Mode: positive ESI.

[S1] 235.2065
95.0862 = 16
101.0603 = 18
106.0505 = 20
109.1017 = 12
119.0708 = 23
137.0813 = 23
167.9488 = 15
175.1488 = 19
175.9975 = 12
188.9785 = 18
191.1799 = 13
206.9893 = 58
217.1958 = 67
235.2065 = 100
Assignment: Precursor loses H2O to 217.1958. The ion is C16H27O+. It comes off at 31 s.

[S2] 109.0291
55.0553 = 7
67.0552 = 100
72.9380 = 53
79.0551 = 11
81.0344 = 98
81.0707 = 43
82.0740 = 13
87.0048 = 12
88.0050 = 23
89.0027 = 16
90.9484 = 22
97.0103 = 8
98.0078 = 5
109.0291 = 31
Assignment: Precursor loses CO to 81.0344. The ion is C6H5O2+. It comes off at 48 s.

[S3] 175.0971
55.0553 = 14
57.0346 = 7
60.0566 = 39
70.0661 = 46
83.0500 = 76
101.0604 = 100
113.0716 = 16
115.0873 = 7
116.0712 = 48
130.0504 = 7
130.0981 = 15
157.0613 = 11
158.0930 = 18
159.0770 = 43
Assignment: Fragments with one fitting formula: 116.0712 C5H10NO2+, 101.0604 C5H9O2+, 83.0500 C5H7O+. No confident formula. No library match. It comes off at 10 s.

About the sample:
Source given for the study: C57BL/6
Mass spectrometer: Q-Exactive
Study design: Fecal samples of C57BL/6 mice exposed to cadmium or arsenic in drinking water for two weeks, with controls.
Method: nanoLC Q-Exactive positive DDA
Data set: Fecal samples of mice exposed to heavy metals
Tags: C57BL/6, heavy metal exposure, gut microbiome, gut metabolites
